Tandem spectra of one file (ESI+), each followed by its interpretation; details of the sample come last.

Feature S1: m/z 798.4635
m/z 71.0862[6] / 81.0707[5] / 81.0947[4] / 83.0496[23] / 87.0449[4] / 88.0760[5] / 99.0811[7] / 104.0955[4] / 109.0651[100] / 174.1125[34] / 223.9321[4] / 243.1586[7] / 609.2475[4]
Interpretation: [M+H]+ of C41H67NO14; a weak lead is CCC(=O)OC1CC(=O)OC(C)CC=CC=CC(O)C(C)CC(CC=O)C(OC2OC(C)C(OC3CC(C)(O)C(OC(=O)CC)C(C)O3)C(N(C)C)C2O)C1C or something close to it. Eluted at 7.3 min.
Peak formulas, by exact mass: 71.0862: C5H11+ | 81.0707: C6H9+ | 83.0496: C5H7O+ | 88.0760: C4H10NO+ | 99.0811: C6H11O+ | 109.0651: C7H9O+ | 174.1125: C8H16NO3+ | 243.1586: C13H23O4+

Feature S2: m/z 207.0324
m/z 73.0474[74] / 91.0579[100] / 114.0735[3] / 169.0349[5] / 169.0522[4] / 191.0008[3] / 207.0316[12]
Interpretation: Likely metal adduct ion. Eluted at 0.1 min.

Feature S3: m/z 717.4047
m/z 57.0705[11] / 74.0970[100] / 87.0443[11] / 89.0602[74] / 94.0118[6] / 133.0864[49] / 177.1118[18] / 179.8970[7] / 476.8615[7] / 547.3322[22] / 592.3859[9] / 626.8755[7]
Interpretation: Low-mass fragments fit 133.0864 C6H13O3+, 89.0602 C4H9O2+, 87.0443 C4H7O2+. Often a marker: 133.0864 (polyethylene glycol unit), 89.0602 (polyethylene glycol unit); isomers are possible. Eluted at 4.1 min.

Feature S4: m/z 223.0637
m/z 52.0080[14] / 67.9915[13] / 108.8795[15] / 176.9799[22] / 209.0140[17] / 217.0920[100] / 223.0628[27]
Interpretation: Likely metal adduct ion. This scan alone may not settle the call. Eluted at 2.6 min.

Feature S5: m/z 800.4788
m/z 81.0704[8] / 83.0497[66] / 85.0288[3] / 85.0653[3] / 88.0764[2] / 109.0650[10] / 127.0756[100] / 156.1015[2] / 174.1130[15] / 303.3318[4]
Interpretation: [M+H]+ of C41H69NO14; a weak lead is CCCCCC(=O)OC1(C)CC(OC2C(C)OC(OC3C(CC=O)CC(C)C(O)C=CC=CCC(C)OC(=O)CC(O)C3OC)C(O)C2N(C)C)OC(C)C1O or something close to it. Eluted at 6.3 min.
Peak formulas, by exact mass: 81.0704: C6H9+ | 83.0497: C5H7O+ | 109.0650: C7H9O+ | 127.0756: C7H11O2+ | 174.1130: C8H16NO3+
Ranked candidates for C41H69NO14 [M+H]+: 0.19 Leucomycin A13, CCCCCC(=O)OC1C(C)OC(OC2C(C)OC(OC3C(CC=O)CC(C)C(O)C=CC=CCC(C)OC(=O)CC(O)C3OC)C(O)C2N(C)C)CC1(C)O | 0.06 CCC(=O)OC1CC(=O)OC(C)CC=CC=CC(O)C(C)CC(CC)C(OC2OC(C)C(OC3CC(C)(O)C(OC(=O)CC)C(C)O3)C(N(C)C)C2O)C1OC | 0.03 CCCCCC(=O)OC1(C)CC(OC2C(C)OC(OC3C(CC=O)CC(C)C(O)C=CC=CCC(C)OC(=O)CC(O)C3OC)C(O)C2N(C)C)OC(C)C1O | 0.72 other

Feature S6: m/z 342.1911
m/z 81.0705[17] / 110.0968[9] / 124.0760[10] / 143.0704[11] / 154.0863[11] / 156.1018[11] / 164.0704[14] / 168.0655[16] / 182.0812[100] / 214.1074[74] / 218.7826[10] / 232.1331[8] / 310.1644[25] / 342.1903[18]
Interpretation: [M+H]+ of C17H27NO6; a weak lead is COC(=O)C1(C(O)C2C=CCCC2)N(C)C(=O)C(CCO)C1(C)O or something close to it. Eluted at 3.0 min.
Peak formulas, by exact mass: 81.0705: C6H9+ | 110.0968: C7H12N+ | 124.0760: C7H10NO+ | 143.0704: C7H11O3+ | 154.0863: C8H12NO2+ | 156.1018: C8H14NO2+ | 164.0704: C9H10NO2+ | 168.0655: C8H10NO3+ | 182.0812: C9H12NO3+ | 214.1074: C10H16NO4+ | 232.1331: C14H18NO2+ | 310.1644: C16H24NO5+ | 342.1903: precursor
Ranked candidates for C17H27NO6 [M+H]+: 0.26 COC(=O)C1(C(O)C2C=CCCC2)N(C)C(=O)C(CCO)C1(C)O | 0.74 other

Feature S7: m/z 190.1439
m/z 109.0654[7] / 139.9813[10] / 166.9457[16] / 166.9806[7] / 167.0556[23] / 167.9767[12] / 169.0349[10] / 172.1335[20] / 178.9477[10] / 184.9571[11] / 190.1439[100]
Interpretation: Likely formula C9H19NO3 ([M+H]+, ion C9H20NO3+). Eluted at 0.6 min.

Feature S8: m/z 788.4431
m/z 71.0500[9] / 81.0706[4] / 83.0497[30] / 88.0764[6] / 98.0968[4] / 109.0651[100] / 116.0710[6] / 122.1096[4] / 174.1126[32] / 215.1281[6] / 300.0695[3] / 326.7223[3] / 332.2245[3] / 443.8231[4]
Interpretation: [M+H]+ of C39H65NO15; a weak lead is CCCC(=O)OC1C(C)OC(OC2C(C)OC(OC3C(CC=O)CC(C)C(O)C=CCC(C)OC(=O)CC(OC(C)=O)C3OC)C(O)C2N(C)C)CC1(C)O or something close to it. Eluted at 5.2 min.
Peak formulas, by exact mass: 71.0500: C4H7O+ | 81.0706: C6H9+ | 83.0497: C5H7O+ | 88.0764: C4H10NO+ | 109.0651: C7H9O+ | 116.0710: C5H10NO2+ | 174.1126: C8H16NO3+ | 215.1281: C11H19O4+

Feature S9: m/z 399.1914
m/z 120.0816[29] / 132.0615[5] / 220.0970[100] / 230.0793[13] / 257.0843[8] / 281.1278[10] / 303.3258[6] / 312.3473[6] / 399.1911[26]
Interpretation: Likely formula C22H26N2O5 ([M+H]+, ion C22H27N2O5+). Eluted at 3.6 min.
Peak formulas, by exact mass: 120.0816: C8H10N+ | 220.0970: C12H14NO3+ | 399.1911: precursor
Ranked candidates for C22H26N2O5 [M+H]+: 0.15 COc1ccccc1CC(CC1c2c(cc3c(c2OC)OCO3)CCN1C)=NO | 0.08 COc1ccc(CC(CC2c3c(cc4c(c3OC)OCO4)CCN2C)=NO)cc1 | 0.77 other

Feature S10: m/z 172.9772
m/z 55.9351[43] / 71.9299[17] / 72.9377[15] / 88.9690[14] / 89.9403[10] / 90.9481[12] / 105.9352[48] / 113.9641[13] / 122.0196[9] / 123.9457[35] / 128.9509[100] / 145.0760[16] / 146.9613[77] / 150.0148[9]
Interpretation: Likely inorganic or metal-containing ion. Eluted at 5.5 min.

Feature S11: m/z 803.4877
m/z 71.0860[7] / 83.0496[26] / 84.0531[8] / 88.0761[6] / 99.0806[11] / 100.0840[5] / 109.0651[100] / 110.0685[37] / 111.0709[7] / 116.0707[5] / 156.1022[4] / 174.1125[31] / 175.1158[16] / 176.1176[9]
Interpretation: Tentative composition C40H71N2O14+. This ion alone may not settle the call. Eluted at 6.9 min.
Peak formulas, by exact mass: 71.0860: C5H11+ | 83.0496: C5H7O+ | 88.0761: C4H10NO+ | 99.0806: C6H11O+ | 109.0651: C7H9O+ | 116.0707: C5H10NO2+ | 156.1022: C8H14NO2+ | 174.1125: C8H16NO3+

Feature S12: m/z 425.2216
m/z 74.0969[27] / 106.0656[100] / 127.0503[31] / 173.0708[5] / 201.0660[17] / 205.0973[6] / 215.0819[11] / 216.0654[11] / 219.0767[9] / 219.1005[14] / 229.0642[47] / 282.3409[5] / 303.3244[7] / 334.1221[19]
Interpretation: Tentative formulas, best first: C20H33N4O4S+, score 0.17. Low-mass fragments fit 173.0708 C10H9N2O+, 127.0503 C5H7N2O2+, 106.0656 C7H8N+, 74.0969 C4H12N+. Eluted at 2.4 min.

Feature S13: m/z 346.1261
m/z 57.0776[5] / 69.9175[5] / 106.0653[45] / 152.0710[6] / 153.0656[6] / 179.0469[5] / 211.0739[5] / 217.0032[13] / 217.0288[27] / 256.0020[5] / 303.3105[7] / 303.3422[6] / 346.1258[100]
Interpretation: Tentative composition C16H21NNaO6+. This ion alone may not settle the call. Eluted at 3.0 min.

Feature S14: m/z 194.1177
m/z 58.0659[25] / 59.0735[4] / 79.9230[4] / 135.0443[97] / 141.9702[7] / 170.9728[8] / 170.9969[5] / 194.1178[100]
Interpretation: [M]+ of C11H16NO2; best candidate, uncertain: (4-carboxyphenyl)methyl-trimethylazanium, C[N+](C)(C)Cc1ccc(C(=O)O)cc1. Eluted at 1.3 min.
Peak formulas, by exact mass: 58.0659: C3H8N+ | 135.0443: C8H7O2+ | 194.1178: precursor
Ranked candidates for C11H16NO2 [M]+: 0.56 (4-carboxyphenyl)methyl-trimethylazanium, C[N+](C)(C)Cc1ccc(C(=O)O)cc1 | 0.06 (3-carboxyphenyl)methyl-trimethylazanium, C[N+](C)(C)Cc1cccc(C(=O)O)c1 | 0.38 other

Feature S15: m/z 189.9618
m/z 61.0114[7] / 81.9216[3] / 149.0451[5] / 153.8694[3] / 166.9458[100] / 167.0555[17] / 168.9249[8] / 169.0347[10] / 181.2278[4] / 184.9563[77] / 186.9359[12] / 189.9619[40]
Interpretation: Likely inorganic or metal-containing ion. Eluted at 0.9 min.

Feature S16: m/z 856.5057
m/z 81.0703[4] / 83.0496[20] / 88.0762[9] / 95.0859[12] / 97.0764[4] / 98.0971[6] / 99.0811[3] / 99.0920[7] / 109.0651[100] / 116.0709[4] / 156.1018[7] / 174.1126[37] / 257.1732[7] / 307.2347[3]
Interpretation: [M+H]+ of C44H73NO15; a weak lead is CCCC(=O)OC1CC(=O)OC(C)CC=CC=CC(O)C(C)CC(CC=O)C(OC2OC(C)C(OC3CC(C)(O)C(OC(=O)CC(C)C)C(C)O3)C(N(C)C)C2O)C1OC or something close to it. Eluted at 7.5 min.
Peak formulas, by exact mass: 83.0496: C5H7O+ | 88.0762: C4H10NO+ | 95.0859: C7H11+ | 98.0971: C6H12N+ | 109.0651: C7H9O+ | 116.0709: C5H10NO2+ | 156.1018: C8H14NO2+ | 174.1126: C8H16NO3+

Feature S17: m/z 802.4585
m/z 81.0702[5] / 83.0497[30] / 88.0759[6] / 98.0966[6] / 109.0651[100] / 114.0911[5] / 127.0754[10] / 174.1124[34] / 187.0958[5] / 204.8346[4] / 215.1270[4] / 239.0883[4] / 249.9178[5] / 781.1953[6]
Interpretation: [M+H]+ of C40H67NO15; a weak lead is COC1C(OC(C)=O)CC(=O)OC(C)CC=CC(O)C(C)CC(CC=O)C1OC1OC(C)C(OC2CC(C)(O)C(OC(=O)CC(C)C)C(C)O2)C(N(C)C)C1O or something close to it. Eluted at 5.2 min.
Peak formulas, by exact mass: 81.0702: C6H9+ | 83.0497: C5H7O+ | 88.0759: C4H10NO+ | 98.0966: C6H12N+ | 109.0651: C7H9O+ | 114.0911: C6H12NO+ | 127.0754: C7H11O2+ | 174.1124: C8H16NO3+ | 187.0958: C9H15O4+
Ranked candidates for C40H67NO15 [M+H]+: 0.14 COC1C(OC(C)=O)CC(=O)OC(C)CC=CC(O)C(C)CC(CC=O)C1OC1OC(C)C(OC2CC(C)(O)C(OC(=O)CC(C)C)C(C)O2)C(N(C)C)C1O | 0.11 CCC(=O)OC1CC(=O)OC(C)CC=CC=CC(O)C(C)CC(CCO)C(OC2OC(C)C(OC3CC(C)(O)C(OC(C)=O)C(C)O3)C(N(C)C)C2O)C1OC (in silico) | 0.75 other

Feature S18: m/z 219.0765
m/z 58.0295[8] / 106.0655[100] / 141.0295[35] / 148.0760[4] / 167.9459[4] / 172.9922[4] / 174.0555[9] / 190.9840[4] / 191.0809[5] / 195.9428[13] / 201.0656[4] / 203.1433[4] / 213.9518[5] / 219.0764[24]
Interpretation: [M+H]+ of C11H10N2O3; a weak lead is 3,6-dioxo-5-phenylpiperazine-2-carbaldehyde, O=CC1NC(=O)C(c2ccccc2)NC1=O or something close to it. Eluted at 2.4 min.
Peak formulas, by exact mass: 58.0295: C2H4NO+ | 106.0655: C7H8N+ | 141.0295: C5H5N2O3+ | 148.0760: C9H10NO+ | 174.0555: C10H8NO2+ | 191.0809: C10H11N2O2+ | 201.0656: C11H9N2O2+ | 219.0764: precursor
Ranked candidates for C11H10N2O3 [M+H]+: 0.67 3,6-dioxo-5-phenylpiperazine-2-carbaldehyde, O=CC1NC(=O)C(c2ccccc2)NC1=O | 0.33 other

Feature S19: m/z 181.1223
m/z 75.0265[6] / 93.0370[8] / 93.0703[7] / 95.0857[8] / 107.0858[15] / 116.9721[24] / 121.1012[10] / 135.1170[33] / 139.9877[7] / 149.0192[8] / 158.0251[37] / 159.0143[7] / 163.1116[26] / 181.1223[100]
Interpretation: [M+H]+ of C11H16O2, probably Dihydroactinidiolide, CC1(C)CCCC2(C)OC(=O)C=C12. Eluted at 7.4 min.
Peak formulas, by exact mass: 93.0703: C7H9+ | 95.0857: C7H11+ | 107.0858: C8H11+ | 121.1012: C9H13+ | 135.1170: C10H15+ | 163.1116: C11H15O+ | 181.1223: precursor
Ranked candidates for C11H16O2 [M+H]+: 0.80 Dihydroactinidiolide, CC1(C)CCCC2(C)OC(=O)C=C12 | 0.20 other

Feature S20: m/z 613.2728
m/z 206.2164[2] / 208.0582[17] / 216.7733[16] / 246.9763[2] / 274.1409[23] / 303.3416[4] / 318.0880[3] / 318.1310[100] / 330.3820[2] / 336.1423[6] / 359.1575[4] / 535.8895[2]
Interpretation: Tentative composition C30H42N2NaO10+. Likely class: Carboxylic acids and derivatives. Eluted at 3.3 min.
Peak formulas, by exact mass: 208.0582: C8H11NNaO4+ | 274.1409: C14H21NNaO3+ | 318.1310: C15H21NNaO5+ | 336.1423: C15H23NNaO6+ | 359.1575: C17H24N2NaO5+

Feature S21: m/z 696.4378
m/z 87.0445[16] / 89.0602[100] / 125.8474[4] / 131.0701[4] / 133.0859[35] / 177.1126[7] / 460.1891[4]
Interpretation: [M+NH4]+ of C30H62O16, probably HO-PEG15-OH, OCCOCCOCCOCCOCCOCCOCCOCCOCCOCCOCCOCCOCCOCCOCCO. Eluted at 4.2 min.
Peak formulas, by exact mass: 87.0445: C4H7O2+ | 89.0602: C4H9O2+ (*CCOCCO) | 131.0701: C6H11O3+ | 133.0859: C6H13O3+ (*CCOCCOCCO) | 177.1126: C8H17O4+ (*CCOCCOCCOCCO)
Ranked candidates for C30H62O16 [M+NH4]+: 0.89 HO-PEG15-OH, OCCOCCOCCOCCOCCOCCOCCOCCOCCOCCOCCOCCOCCOCCOCCO | 0.11 other

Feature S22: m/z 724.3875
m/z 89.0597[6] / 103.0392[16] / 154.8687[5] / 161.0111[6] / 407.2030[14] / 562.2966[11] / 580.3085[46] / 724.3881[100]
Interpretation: [M+Na]+ of C35H59NO13; best candidate, uncertain: Turimycin, COC1C(O)CC(=O)OC(C)CC=CC=CC(O)C(C)CC(CC=O)C1OC1OC(C)C(OC2CC(C)(O)C(O)C(C)O2)C(N(C)C)C1O. Eluted at 4.4 min.
Peak formulas, by exact mass: 89.0597: C4H9O2+ | 103.0392: C4H7O3+ | 580.3085: C28H47NNaO10+ | 724.3881: precursor
Ranked candidates for C35H59NO13 [M+Na]+: 0.57 Turimycin, COC1C(O)CC(=O)OC(C)CC=CC=CC(O)C(C)CC(CC=O)C1OC1OC(C)C(OC2CC(C)(O)C(O)C(C)O2)C(N(C)C)C1O | 0.43 other

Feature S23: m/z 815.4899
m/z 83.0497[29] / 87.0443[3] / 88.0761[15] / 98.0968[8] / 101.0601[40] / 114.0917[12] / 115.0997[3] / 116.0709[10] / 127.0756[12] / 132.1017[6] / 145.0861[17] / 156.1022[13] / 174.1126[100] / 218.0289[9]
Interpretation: [M+H]+ of C41H70N2O14; best candidate, uncertain: COC1C(O)CC(=O)OC(C)CC=CC=CC(OC2CCC(N)C(C)O2)C(C)CC(CC=O)C1OC1OC(C)C(OC2CC(C)(O)C(O)C(C)O2)C(N(C)C)C1O. Likely class: Organooxygen compounds. Eluted at 3.7 min.
Peak formulas, by exact mass: 83.0497: C5H7O+ | 88.0761: C4H10NO+ | 98.0968: C6H12N+ | 101.0601: C5H9O2+ | 114.0917: C6H12NO+ | 116.0709: C5H10NO2+ | 127.0756: C7H11O2+ | 132.1017: C6H14NO2+ | 145.0861: C7H13O3+ | 156.1022: C8H14NO2+ | 174.1126: C8H16NO3+ | 218.0289: C7H8NO7+
Ranked candidates for C41H70N2O14 [M+H]+: 0.60 COC1C(O)CC(=O)OC(C)CC=CC=CC(OC2CCC(N)C(C)O2)C(C)CC(CC=O)C1OC1OC(C)C(OC2CC(C)(O)C(O)C(C)O2)C(N(C)C)C1O | 0.40 other

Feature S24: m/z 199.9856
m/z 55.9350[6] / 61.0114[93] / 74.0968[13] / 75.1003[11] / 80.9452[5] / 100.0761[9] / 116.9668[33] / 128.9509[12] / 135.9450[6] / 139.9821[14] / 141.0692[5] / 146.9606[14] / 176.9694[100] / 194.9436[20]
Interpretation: Likely inorganic or metal-containing ion. Eluted at 0.9 min.

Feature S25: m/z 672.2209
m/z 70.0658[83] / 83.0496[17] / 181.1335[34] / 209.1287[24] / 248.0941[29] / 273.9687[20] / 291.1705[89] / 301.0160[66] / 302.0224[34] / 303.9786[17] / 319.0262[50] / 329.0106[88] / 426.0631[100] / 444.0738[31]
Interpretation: Low-mass fragments fit 83.0496 C5H7O+. Eluted at 7.7 min.

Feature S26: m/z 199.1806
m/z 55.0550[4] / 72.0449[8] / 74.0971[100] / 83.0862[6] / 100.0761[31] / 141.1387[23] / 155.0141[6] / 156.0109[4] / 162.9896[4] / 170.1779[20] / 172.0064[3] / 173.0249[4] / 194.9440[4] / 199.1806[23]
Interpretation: Likely formula C11H22N2O ([M+H]+, ion C11H23N2O+). Eluted at 0.3 min.
Peak formulas, by exact mass: 72.0449: C3H6NO+ | 74.0971: C4H12N+ | 83.0862: C6H11+ | 100.0761: C5H10NO+ | 141.1387: C8H17N2+ | 199.1806: precursor
Ranked candidates for C11H22N2O [M+H]+: 0.33 3-cyclohexyl-1,1-diethylurea, CCN(CC)C(=O)NC1CCCCC1 | 0.67 other

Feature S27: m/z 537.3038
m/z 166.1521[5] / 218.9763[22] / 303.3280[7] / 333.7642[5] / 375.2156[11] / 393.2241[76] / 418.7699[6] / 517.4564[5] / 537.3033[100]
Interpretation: Tentative composition C27H46NaO9+. Eluted at 7.0 min.

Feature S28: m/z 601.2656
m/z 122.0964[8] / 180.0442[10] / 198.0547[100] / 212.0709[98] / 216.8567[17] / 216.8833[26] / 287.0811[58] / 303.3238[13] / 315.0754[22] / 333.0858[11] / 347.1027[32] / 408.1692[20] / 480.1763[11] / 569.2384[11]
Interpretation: Low-mass fragments fit 122.0964 C8H12N+. Eluted at 5.8 min.

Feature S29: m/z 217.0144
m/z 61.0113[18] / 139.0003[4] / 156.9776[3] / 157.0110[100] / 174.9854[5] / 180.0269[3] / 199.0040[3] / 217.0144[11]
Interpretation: Tentative composition C6H10NaO5S+. This spectrum alone may not be enough to confirm it. Eluted at 0.7 min.
Peak formulas, by exact mass: 61.0113: C2H5S+ | 139.0003: C4H4NaO4+ | 157.0110: C4H6NaO5+ | 217.0144: precursor

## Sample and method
Mass spectrometer: Q Exactive HF
Preparation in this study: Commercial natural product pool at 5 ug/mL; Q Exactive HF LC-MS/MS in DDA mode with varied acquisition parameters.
Dose: 5 ug/mL
Method: DDA, AGC target 1E5
Material: commercial natural products pool
Title: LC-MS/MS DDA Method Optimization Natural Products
